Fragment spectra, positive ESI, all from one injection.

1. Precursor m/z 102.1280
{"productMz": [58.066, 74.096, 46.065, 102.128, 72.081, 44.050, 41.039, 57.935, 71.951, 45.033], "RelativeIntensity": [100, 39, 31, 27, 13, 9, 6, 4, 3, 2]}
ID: [M+H]+ of C6H15N, probably Triethylamine, CCN(CC)CC. Likely class: Organonitrogen compounds. (p = 0.80).
Possible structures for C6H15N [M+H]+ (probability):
  Triethylamine, CCN(CC)CC, p=80%
  none of these, p=20%
Peaks:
  m/z 41.039 C3H5+
  m/z 44.050 C2H6N+
  m/z 46.065 C2H8N+
  m/z 58.066 C3H8N+
  m/z 72.081 C4H10N+
  m/z 74.096 C4H12N+
  m/z 102.128 precursor

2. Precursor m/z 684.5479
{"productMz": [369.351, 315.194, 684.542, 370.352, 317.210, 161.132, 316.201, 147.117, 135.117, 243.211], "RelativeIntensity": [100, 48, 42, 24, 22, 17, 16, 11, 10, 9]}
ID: Low-mass fragments fit 161.132 C12H17+, 147.117 C11H15+, 135.117 C10H15+.

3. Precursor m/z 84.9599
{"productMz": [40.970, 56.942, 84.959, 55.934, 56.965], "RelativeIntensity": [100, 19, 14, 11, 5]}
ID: Likely inorganic or metal-containing ion. (p = 0.80).

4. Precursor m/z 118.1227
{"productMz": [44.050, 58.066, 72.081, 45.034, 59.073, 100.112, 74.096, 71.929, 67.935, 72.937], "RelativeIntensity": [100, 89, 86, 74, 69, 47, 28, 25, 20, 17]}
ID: [M+H]+ of C6H15NO, probably N,N-Diethylethanolamine, CCN(CC)CCO. Likely class: Organonitrogen compounds. (p = 0.77).
Possible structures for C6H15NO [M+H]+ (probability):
  N,N-Diethylethanolamine, CCN(CC)CCO, p=77%
  none of these, p=23%
Peaks:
  m/z 44.050 C2H6N+
  m/z 45.034 C2H5O+
  m/z 58.066 C3H8N+
  m/z 72.081 C4H10N+
  m/z 74.096 C4H12N+
  m/z 100.112 C6H14N+

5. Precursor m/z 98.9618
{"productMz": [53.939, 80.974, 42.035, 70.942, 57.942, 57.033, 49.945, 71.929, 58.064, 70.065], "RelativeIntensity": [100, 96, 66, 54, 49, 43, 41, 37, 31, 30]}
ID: Likely inorganic or metal-containing ion. (p = 0.80).

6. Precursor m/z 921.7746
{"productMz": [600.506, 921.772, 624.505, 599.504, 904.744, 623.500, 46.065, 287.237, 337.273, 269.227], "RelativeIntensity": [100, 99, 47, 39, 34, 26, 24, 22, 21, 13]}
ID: Precursor loses NH3 to 904.744. Low-mass fragments fit 46.065 C2H8N+.

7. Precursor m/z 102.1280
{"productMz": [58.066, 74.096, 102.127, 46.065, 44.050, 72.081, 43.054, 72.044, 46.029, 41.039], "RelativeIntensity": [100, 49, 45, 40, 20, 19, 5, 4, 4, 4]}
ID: [M+H]+ of C6H15N, probably Triethylamine, CCN(CC)CC. (p = 0.80).
Possible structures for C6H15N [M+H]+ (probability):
  Triethylamine, CCN(CC)CC, p=80%
  none of these, p=20%
Peaks:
  m/z 43.054 C3H7+
  m/z 44.050 C2H6N+
  m/z 46.065 C2H8N+
  m/z 58.066 C3H8N+
  m/z 72.081 C4H10N+
  m/z 74.096 C4H12N+
  m/z 102.127 precursor

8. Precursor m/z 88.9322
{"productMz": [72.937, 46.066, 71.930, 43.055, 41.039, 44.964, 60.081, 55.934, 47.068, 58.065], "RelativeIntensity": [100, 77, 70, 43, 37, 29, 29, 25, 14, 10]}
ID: Probably not a sample metabolite as such: iron adduct ion, FeHO2+. (p = 0.97).

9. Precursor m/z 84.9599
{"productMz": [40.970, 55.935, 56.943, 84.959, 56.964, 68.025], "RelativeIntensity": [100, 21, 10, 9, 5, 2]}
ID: Likely inorganic or metal-containing ion. (p = 0.80).

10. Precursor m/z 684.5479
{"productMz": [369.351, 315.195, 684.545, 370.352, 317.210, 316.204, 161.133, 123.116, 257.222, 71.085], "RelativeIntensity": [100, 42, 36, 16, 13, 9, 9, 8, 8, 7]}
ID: Low-mass fragments fit 71.085 C5H11+.

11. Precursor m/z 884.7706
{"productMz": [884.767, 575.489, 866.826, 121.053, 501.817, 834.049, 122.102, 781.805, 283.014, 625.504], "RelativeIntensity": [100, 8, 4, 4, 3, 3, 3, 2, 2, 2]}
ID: Ion formula probably C56H102NO6+.

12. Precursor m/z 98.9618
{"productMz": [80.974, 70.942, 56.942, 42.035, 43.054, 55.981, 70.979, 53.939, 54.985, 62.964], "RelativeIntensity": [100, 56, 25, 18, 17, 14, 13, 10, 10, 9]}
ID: Likely inorganic or metal-containing ion. (p = 0.80).

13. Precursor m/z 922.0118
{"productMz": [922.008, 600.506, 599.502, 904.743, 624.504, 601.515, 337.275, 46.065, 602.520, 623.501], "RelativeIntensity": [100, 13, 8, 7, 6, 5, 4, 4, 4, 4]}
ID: Low-mass fragments fit 46.065 C2H8N+.

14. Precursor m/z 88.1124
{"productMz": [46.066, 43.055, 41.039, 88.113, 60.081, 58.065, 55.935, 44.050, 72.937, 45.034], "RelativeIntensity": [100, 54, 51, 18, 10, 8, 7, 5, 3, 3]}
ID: Likely formula C5H13N ([M+H]+, ion C5H14N+). (p = 0.89).
Possible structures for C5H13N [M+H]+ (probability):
  N-ethylpropan-1-amine, CCCNCC, p=16%
  N,N-dimethylpropan-1-amine, CCCN(C)C, p=8%
  N-ethylpropan-2-amine, CCNC(C)C, p=4%
  methanidyl-methyl-propan-2-ylazanium, [CH2-][NH+](C)C(C)C, p=3%
  none of these, p=69%
Peaks:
  m/z 41.039 C3H5+
  m/z 43.055 C3H7+
  m/z 44.050 C2H6N+
  m/z 46.066 C2H8N+
  m/z 58.065 C3H8N+
  m/z 60.081 C3H10N+
  m/z 88.113 precursor

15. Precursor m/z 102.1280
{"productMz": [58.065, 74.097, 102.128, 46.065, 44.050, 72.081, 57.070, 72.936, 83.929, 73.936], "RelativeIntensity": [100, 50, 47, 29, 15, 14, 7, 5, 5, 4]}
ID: [M+H]+ of C6H15N, probably Triethylamine, CCN(CC)CC. (p = 0.80).
Possible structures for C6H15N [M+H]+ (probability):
  Triethylamine, CCN(CC)CC, p=80%
  none of these, p=20%
Peaks:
  m/z 44.050 C2H6N+
  m/z 46.065 C2H8N+
  m/z 57.070 C4H9+
  m/z 58.065 C3H8N+
  m/z 72.081 C4H10N+
  m/z 74.097 C4H12N+
  m/z 102.128 precursor

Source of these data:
Source: Homo sapiens
MS platform: 6545 Q-TOF LC/MS
Study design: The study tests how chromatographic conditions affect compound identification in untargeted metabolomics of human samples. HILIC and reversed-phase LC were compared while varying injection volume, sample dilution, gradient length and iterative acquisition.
This injection: dose: 25 uL injection
Dataset: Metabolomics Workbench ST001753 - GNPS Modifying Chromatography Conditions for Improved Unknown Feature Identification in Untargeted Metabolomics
Tags: GNPS
